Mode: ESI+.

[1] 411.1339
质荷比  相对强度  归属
105.058  254  C7H7N+•
106.065  231  C7H8N+
118.065  77  C8H8N+
122.061  91
124.087  448  C6H10N3+
186.034  136
196.097  225  C10H14NO3+
204.044  619  C6H10N3O3S+
206.081  117  C11H12NO3+
208.096  136  C11H14NO3+
222.076  999  C11H12NO4+ loss of C6H11N3O2S
223.079  114
224.091  513  C11H14NO4+ loss of C6H9N3O2S
226.106  69
240.087  185  C11H14NO5+ loss of C6H9N3OS
288.054  204  C11H14NO6S+ loss of C6H9N3
351.111  93
411.134  424  precursor
Interpretation: Likely formula C17H22N4O6S ([M+H]+, ion C17H23N4O6S+). Retention 152 s.
Candidates for C17H22N4O6S [M+H]+, with the chance of each: Cc1cc(C)nc(NS(=O)(=O)c2ccc(NCC(=O)C(O)C(O)CO)cc2)n1 (in silico) 0.11; something else 0.89

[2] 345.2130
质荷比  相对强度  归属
72.082  410  C4H10N+
86.097  185  C5H12N+
127.087  146  C6H11N2O+
129.102  140  C6H13N2O+
141.102  496  C7H13N2O+
142.084  151
147.043  495  C7H5N3O+•
147.114  114  C6H15N2O2+ loss of C9H14N2O3
166.085  561  C7H10N4O+•
169.097  246  C8H13N2O2+ loss of C7H16N2O3
183.112  142
186.122  126
187.109  999  C8H15N2O3+ loss of C7H14N2O2
197.094  136
200.137  184
212.091  531  C10H14NO4+ loss of C5H15N3O
229.119  424  C10H17N2O4+ loss of C5H12N2O
246.144  256
Interpretation: Likely formula C15H28N4O5 ([M+H]+, ion C15H29N4O5+). Retention 152 s.
Candidates for C15H28N4O5 [M+H]+, with the chance of each: Val-Asn-Leu, CC(C)CC(NC(=O)C(CC(N)=O)NC(=O)C(N)C(C)C)C(=O)O 0.15; Val-Asn-Ile, CCC(C)C(NC(=O)C(CC(N)=O)NC(=O)C(N)C(C)C)C(=O)O 0.05; something else 0.80

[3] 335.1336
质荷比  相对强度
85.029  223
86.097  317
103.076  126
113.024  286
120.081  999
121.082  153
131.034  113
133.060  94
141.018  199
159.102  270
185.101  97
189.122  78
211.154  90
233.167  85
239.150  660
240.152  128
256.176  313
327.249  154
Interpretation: Mass differences fit C6H8O6 to 159.102. Fragments with one fitting formula: 131.034 C5H7O4+, 120.081 C8H10N+, 103.076 C5H11O2+, 86.097 C5H12N+, 85.029 C4H5O2+. Commonly read as 120.081 (phenylalanine immonium), 86.097 (leucine or isoleucine immonium), though other structures fit. Retention 156 s.

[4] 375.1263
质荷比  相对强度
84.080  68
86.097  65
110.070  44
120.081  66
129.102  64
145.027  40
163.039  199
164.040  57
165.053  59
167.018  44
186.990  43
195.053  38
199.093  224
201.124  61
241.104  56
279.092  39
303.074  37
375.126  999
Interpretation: Mass differences fit C6H8O6 to 199.093. Fragments with one fitting formula: 129.102 C6H13N2O+, 120.081 C8H10N+, 86.097 C5H12N+. Commonly read as 120.081 (phenylalanine immonium), 86.097 (leucine or isoleucine immonium), though other structures fit. Retention 156 s.

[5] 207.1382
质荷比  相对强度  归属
91.053  164
93.069  148
95.086  999  C7H11+ loss of C6H8O2
105.045  127
105.070  289  C8H9+ loss of C5H10O2
107.085  184  C8H11+ loss of C5H8O2
119.085  334  C9H11+ loss of C4H8O2
121.064  135  C8H9O+ loss of C5H10O
121.102  207  C9H13+ loss of C4H6O2
123.081  318  C8H11O+ loss of C5H8O
133.104  130
147.081  127  C10H11O+ loss of C3H8O
147.117  138  C11H15+ loss of C2H4O2
149.096  877  C10H13O+ loss of C3H6O
150.102  135
159.079  167
161.132  145  C12H17+ loss of CH2O2
189.125  160
Interpretation: Likely formula C13H18O2 ([M+H]+, ion C13H19O2+). Retention 169 s.
Candidates for C13H18O2 [M+H]+, with the chance of each: 4-Oxo-b-ionone, CC(=O)C=CC1=C(C)C(=O)CCC1(C)C 0.06; 3,5,5-trimethyl-4-[(E)-3-oxobut-1-enyl]cyclohex-3-en-1-one, CC(=O)C=CC1=C(C)CC(=O)CC1(C)C 0.04; something else 0.90

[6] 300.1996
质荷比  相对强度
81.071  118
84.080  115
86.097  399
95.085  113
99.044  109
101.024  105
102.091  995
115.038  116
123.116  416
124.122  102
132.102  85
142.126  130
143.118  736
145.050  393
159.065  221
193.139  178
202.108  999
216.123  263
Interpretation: Fragments with one fitting formula: 143.118 C7H15N2O+, 132.102 C6H14NO2+, 102.091 C5H12NO+, 99.044 C5H7O2+, 95.085 C7H11+. Retention 178 s.

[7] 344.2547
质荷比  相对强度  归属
70.064  32
72.081  249  C4H10N+
86.097  999  C5H12N+
87.102  59
130.066  53  C9H8N+
132.102  65  C6H14NO2+
145.046  31
185.166  779  C10H21N2O+ loss of C7H13NO3
186.164  60
203.058  26
207.097  25
213.158  62
217.048  24
229.154  121  C11H21N2O3+ loss of C6H13NO
245.186  181  C12H25N2O3+ loss of C5H9NO
260.111  32
Interpretation: [M+H]+ of C17H33N3O4; a weak lead is Val-Leu-Ile, CCC(C)C(NC(=O)C(CC(C)C)NC(=O)C(N)C(C)C)C(=O)O or something close to it. Likely class: Polypeptides. Retention 186 s.
Candidates for C17H33N3O4 [M+H]+, with the chance of each: Val-Ile-Ile, CCC(C)C(NC(=O)C(NC(=O)C(N)C(C)C)C(C)CC)C(=O)O 0.06; Val-Ile-Leu, CCC(C)C(NC(=O)C(N)C(C)C)C(=O)NC(CC(C)C)C(=O)O 0.04; Val-Leu-Ile, CCC(C)C(NC(=O)C(CC(C)C)NC(=O)C(N)C(C)C)C(=O)O 0.03; something else 0.87

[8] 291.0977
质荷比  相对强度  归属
118.064  89  C8H8N+ loss of C6H7NO5
130.065  660  C9H8N+ loss of C5H7NO5
132.081  322  C9H10N+ loss of C5H5NO5
142.066  127  C10H8N+ loss of C4H7NO5
144.080  88  C10H10N+ loss of C4H5NO5
146.060  258  C9H8NO+ loss of C5H7NO4
157.077  83  C10H9N2+ loss of C4H6O5
158.083  84
159.092  999  C10H11N2+ loss of C4H4O5
160.077  79  C10H10NO+ loss of C4H5NO4
160.095  102
170.060  360  C11H8NO+ loss of C3H7NO4
184.076  101  C12H10NO+ loss of C2H5NO4
185.071  557  C11H9N2O+ loss of C3H6O4
188.071  283  C11H10NO2+ loss of C3H5NO3
200.070  97  C12H10NO2+ loss of C2H5NO3
227.082  226  C13H11N2O2+ loss of CH2O2 + H2O
245.093  97  C13H13N2O3+ loss of CH2O2
Interpretation: Tentatively Malonyltryptophan, O=C(O)CC(=O)NC(Cc1c[nH]c2ccccc12)C(=O)O (C14H14N2O5, [M+H]+). Likely class: Carboxylic acids and derivatives. Retention 188 s.
Candidates for C14H14N2O5 [M+H]+, with the chance of each: Malonyltryptophan, O=C(O)CC(=O)NC(Cc1c[nH]c2ccccc12)C(=O)O 0.67; something else 0.33

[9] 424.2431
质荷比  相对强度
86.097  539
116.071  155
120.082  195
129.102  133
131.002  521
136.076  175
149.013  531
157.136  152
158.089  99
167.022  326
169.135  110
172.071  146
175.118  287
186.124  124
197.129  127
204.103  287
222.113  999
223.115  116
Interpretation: Fragments with one fitting formula: 172.071 C6H10N3O3+, 136.076 C8H10NO+, 116.071 C5H10NO2+, 86.097 C5H12N+. Commonly read as 136.076 (tyrosine immonium), 86.097 (leucine or isoleucine immonium), though other structures fit. Retention 190 s.

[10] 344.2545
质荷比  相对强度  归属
70.067  55
72.082  208
84.081  48  C5H10N+
86.097  999  C5H12N+
87.101  105
131.001  64
132.083  41
137.096  48  C9H13O+
149.011  43
183.149  141  C10H19N2O+ loss of C7H15NO3
185.164  609  C10H21N2O+ loss of C7H13NO3
186.168  60
211.147  43
213.162  85
229.156  58
231.170  231  C11H23N2O3+ loss of C6H11NO
232.175  43
245.186  51  C12H25N2O3+ loss of C5H9NO
Interpretation: [M+H]+ of C17H33N3O4; a weak lead is Val-Leu-Ile, CCC(C)C(NC(=O)C(CC(C)C)NC(=O)C(N)C(C)C)C(=O)O or something close to it. Likely class: Polypeptides. Retention 191 s.
Candidates for C17H33N3O4 [M+H]+, with the chance of each: Val-Ile-Ile, CCC(C)C(NC(=O)C(NC(=O)C(N)C(C)C)C(C)CC)C(=O)O 0.06; Val-Ile-Leu, CCC(C)C(NC(=O)C(N)C(C)C)C(=O)NC(CC(C)C)C(=O)O 0.04; Val-Leu-Ile, CCC(C)C(NC(=O)C(CC(C)C)NC(=O)C(N)C(C)C)C(=O)O 0.03; something else 0.87

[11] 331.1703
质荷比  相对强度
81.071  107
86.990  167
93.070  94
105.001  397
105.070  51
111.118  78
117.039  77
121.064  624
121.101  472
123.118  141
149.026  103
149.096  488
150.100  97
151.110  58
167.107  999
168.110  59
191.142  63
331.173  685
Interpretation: Fragments with one fitting formula: 167.107 C10H15O2+, 149.096 C10H13O+, 121.101 C9H13+, 121.064 C8H9O+, 105.070 C8H9+, 93.070 C7H9+. Retention 199 s.

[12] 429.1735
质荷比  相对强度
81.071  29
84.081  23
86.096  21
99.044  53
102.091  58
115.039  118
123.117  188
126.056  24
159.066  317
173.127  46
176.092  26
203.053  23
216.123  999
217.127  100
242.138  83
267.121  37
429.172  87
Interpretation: Ion formula C18H30NaO10+; adduct and structure open. A better scan would help confirm this. Some main peaks are unassigned, so the spectrum may be mixed. Retention 203 s.

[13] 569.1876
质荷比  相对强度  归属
85.030  33
97.029  47  C5H5O2+
107.049  974  C7H7O+
108.053  59
115.039  78  C5H7O3+
127.039  41  C6H7O3+
133.050  86  C5H9O4+
145.050  35
149.060  100  C9H9O2+
169.050  386  C8H9O4+
211.060  38
229.155  35
275.092  999  C15H15O5+
276.096  174
277.099  30
317.101  46
341.102  48  C19H17O6+
353.101  42
Interpretation: Likely formula C26H32O14 ([M+H]+, ion C26H33O14+). Likely class: Flavonoids. Retention 209 s.
Candidates for C26H32O14 [M+H]+, with the chance of each: O=C(CCc1ccc(O)cc1)c1c(O)cc(O)cc1OC1OC(COC2OCC(O)C(O)C2O)C(O)C(O)C1O 0.30; Phloretin xylosyl-galactoside, O=C(CCc1ccc(O)cc1)c1c(O)cc(O)cc1OC1OC(CO)C(O)C(O)C1OC1OC(CO)C(O)C1O 0.04; something else 0.66

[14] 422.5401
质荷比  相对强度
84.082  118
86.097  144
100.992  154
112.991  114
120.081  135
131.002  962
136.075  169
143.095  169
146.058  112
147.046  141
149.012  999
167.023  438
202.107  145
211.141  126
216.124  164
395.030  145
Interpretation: Fragments with one fitting formula: 120.081 C8H10N+, 86.097 C5H12N+. Retention 211 s.

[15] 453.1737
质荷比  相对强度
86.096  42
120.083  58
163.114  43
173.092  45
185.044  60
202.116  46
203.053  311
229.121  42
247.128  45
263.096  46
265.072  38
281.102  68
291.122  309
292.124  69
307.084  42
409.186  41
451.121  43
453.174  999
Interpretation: Mass differences fit C6H10O5 to 291.122. Fragments with one fitting formula: 173.092 C7H13N2O3+, 86.096 C5H12N+. Retention 215 s.

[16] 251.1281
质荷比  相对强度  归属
79.056  72
93.070  71  C7H9+ loss of C7H10O4
105.072  121
107.049  135  C7H7O+ loss of C7H12O3
107.085  74  C8H11+ loss of C6H8O4
117.072  118
119.086  72  C9H11+ loss of C5H8O4
128.062  67
131.086  113  C10H11+ loss of C4H8O4
133.065  67  C9H9O+ loss of C5H10O3
143.085  115  C11H11+ loss of C3H8O4
145.101  340  C11H13+ loss of C3H6O4
148.090  113
157.102  108
159.114  151
163.112  999  C11H15O+ loss of C3H4O3
173.097  120  C12H13O+ loss of C2H6O3
187.112  144  C13H15O+ loss of CH2O2 + H2O
Interpretation: Likely formula C14H18O4 ([M+H]+, ion C14H19O4+). Retention 216 s.

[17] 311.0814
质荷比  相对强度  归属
92.050  208  C6H6N+
108.045  357  C6H6NO+
110.060  30
125.059  25
127.051  35
141.053  36
154.061  104  C6H8N3O2+ loss of C6H7NO2S
155.069  76
156.012  408  C6H6NO2S+ loss of C6H9N3O2
156.077  999  C6H10N3O2+ loss of C6H5NO2S
157.015  28
157.080  70
173.059  68
218.023  89  C6H8N3O4S+ loss of C6H7N
230.080  44
245.104  117  C12H13N4O2+ loss of H2O2S
311.082  196  precursor
Interpretation: Likely Sulfadimethoxine, COc1cc(NS(=O)(=O)c2ccc(N)cc2)nc(OC)n1 (C12H14N4O4S, [M+H]+). Likely class: Benzene and substituted derivatives. Retention 231 s.
Candidates for C12H14N4O4S [M+H]+, with the chance of each: Sulfadimethoxine, COc1cc(NS(=O)(=O)c2ccc(N)cc2)nc(OC)n1 0.79; sulphamoprine, COc1cc(OC)nc(NS(=O)(=O)c2ccc(N)cc2)n1 0.09; Sulfadoxine, COc1ncnc(NS(=O)(=O)c2ccc(N)cc2)c1OC 0.05; something else 0.07

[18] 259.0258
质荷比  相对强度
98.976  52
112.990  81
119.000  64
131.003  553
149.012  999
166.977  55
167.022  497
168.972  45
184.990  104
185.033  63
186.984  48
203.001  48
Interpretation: Likely metal adduct ion. Retention 250 s.

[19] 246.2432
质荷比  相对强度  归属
88.077  63  C4H10NO+ loss of C10H22O
98.975  38
106.088  79
116.985  40
149.013  45
228.232  164  C14H30NO+ loss of H2O
246.243  999  precursor
Interpretation: Ion formula C14H32NO2+; adduct and structure open. A better scan would help confirm this. Retention 270 s.
Candidates, with the chance of each: Myristic acid, CCCCCCCCCCCCCC(=O)O as [M+NH4]+ 0.30; 2-[decyl(2-hydroxyethyl)amino]ethanol, CCCCCCCCCCN(CCO)CCO as [M+H]+ 0.26; something else 0.44

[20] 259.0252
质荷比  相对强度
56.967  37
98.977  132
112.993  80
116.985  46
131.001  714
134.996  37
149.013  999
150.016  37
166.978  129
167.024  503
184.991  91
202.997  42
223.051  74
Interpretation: Likely metal adduct ion. Retention 280 s.

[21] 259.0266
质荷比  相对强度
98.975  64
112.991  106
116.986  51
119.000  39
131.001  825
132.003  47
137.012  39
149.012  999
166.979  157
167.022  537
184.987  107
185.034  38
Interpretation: Likely metal adduct ion. Retention 314 s.

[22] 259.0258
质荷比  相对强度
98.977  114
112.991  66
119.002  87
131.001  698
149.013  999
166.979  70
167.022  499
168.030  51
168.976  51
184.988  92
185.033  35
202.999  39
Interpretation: Likely metal adduct ion. Retention 318 s.

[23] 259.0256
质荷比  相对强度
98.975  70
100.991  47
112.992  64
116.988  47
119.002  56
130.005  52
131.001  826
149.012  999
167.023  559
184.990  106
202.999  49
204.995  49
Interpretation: Likely metal adduct ion. Retention 327 s.

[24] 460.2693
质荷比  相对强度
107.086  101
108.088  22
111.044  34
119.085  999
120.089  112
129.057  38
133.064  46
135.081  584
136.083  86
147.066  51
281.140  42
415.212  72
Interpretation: Fragments with one fitting formula: 147.066 C7H7N4+, 135.081 C9H11O+, 119.085 C9H11+, 107.086 C8H11+. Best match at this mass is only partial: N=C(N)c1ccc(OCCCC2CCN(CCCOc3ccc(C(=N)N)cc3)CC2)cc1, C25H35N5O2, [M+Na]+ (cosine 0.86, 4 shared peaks). Retention 347 s.

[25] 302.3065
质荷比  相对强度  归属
88.076  84  C4H10NO+
106.086  103  C4H12NO2+ loss of C14H28
131.002  43
149.011  53
169.008  33
258.273  53
284.296  103  C18H38NO+ loss of H2O
285.296  56
302.305  999  precursor
Interpretation: Likely formula C18H39NO2 ([M+H]+, ion C18H40NO2+). A better scan would help confirm this. Retention 355 s.
Candidates, with the chance of each: stearic acid, CCCCCCCCCCCCCCCCCC(=O)O as [M+NH4]+ 0.06; 2,2'-(Tetradecylimino)diethanol, CCCCCCCCCCCCCCN(CCO)CCO as [M+H]+ 0.05; something else 0.89

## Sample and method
Organism or sample type: Malus domestica
Mass spectrometer: maXis
Sample metadata: strain: Ribston Pippin; material: apple cider
